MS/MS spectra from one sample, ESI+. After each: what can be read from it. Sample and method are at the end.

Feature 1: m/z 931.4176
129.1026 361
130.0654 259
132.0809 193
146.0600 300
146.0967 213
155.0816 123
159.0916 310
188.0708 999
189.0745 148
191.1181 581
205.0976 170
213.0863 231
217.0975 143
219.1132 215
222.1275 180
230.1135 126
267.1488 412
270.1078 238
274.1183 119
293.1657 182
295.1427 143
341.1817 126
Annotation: Low-mass fragments fit 159.0916 C10H11N2+, 146.0967 C10H12N+, 132.0809 C9H10N+, 130.0654 C9H8N+, 129.1026 C6H13N2O+. Often a marker: 159.0916 (tryptophan immonium), 130.0654 (indole methylene); isomers are possible. It comes off at 12.6 min.

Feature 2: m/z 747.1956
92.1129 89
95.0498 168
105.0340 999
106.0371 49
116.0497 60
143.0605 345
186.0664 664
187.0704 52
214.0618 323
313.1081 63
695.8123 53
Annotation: Low-mass fragments fit 143.0605 C9H7N2+, 116.0497 C8H6N+, 95.0498 C6H7O+. It comes off at 12.8 min.

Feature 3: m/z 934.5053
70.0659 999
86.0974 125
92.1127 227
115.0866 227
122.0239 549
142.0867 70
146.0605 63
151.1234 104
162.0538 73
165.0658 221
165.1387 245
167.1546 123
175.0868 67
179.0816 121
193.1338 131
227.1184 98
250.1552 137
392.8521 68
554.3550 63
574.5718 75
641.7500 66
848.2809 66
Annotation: Low-mass fragments fit 167.1546 C10H19N2+, 165.1387 C10H17N2+, 151.1234 C9H15N2+, 142.0867 C7H12NO2+, 115.0866 C5H11N2O+, 86.0974 C5H12N+, 70.0659 C4H8N+. Often a marker: 70.0659 (proline immonium); isomers are possible. It comes off at 12.9 min.

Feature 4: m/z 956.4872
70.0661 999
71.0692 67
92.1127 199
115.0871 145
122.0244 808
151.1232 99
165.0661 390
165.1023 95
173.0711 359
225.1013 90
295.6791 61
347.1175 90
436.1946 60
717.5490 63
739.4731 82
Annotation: Low-mass fragments fit 151.1232 C9H15N2+, 115.0871 C5H11N2O+, 70.0661 C4H8N+. Often a marker: 70.0661 (proline immonium); isomers are possible. It comes off at 12.9 min.

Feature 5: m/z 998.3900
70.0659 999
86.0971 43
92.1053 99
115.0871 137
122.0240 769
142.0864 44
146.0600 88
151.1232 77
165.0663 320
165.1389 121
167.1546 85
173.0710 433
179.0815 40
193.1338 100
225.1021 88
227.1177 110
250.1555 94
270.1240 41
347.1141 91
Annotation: Low-mass fragments fit 167.1546 C10H19N2+, 165.1389 C10H17N2+, 151.1232 C9H15N2+, 115.0871 C5H11N2O+, 70.0659 C4H8N+. Often a marker: 70.0659 (proline immonium); isomers are possible. It comes off at 12.9 min.

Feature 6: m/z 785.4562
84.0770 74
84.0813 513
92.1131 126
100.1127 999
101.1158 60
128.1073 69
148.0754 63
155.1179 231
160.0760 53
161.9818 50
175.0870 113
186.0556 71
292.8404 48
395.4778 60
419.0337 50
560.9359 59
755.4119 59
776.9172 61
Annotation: Low-mass fragments fit 128.1073 C7H14NO+, 100.1127 C6H14N+, 84.0813 C5H10N+. Often a marker: 84.0813 (lysine or pipecolate immonium); isomers are possible. It comes off at 13.0 min.

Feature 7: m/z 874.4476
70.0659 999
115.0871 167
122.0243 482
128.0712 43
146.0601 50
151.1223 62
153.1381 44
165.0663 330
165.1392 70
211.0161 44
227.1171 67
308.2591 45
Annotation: Low-mass fragments fit 165.1392 C10H17N2+, 115.0871 C5H11N2O+, 70.0659 C4H8N+. Often a marker: 70.0659 (proline immonium); isomers are possible. It comes off at 12.7 min.

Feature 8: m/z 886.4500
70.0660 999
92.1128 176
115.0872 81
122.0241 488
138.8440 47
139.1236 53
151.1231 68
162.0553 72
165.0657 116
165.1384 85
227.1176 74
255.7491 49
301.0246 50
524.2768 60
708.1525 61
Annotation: Ion formula probably C50H60N7O8+. Estimated probability 0.72. It comes off at 12.9 min.
Peak assignments: 70.0660 C4H8N+; 115.0872 C5H11N2O+; 122.0241 C6H4NO2+; 139.1236 C8H15N2+; 151.1231 C9H15N2+; 162.0553 C9H8NO2+; 165.0657 C8H9N2O2+; 165.1384 C10H17N2+

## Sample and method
Species: Theonella swinhoei
Mass spectrometer: Q Exactive
Preparation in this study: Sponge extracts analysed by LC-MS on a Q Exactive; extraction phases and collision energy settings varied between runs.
Dataset: Theonella swinhoei (white chemotype)
Repository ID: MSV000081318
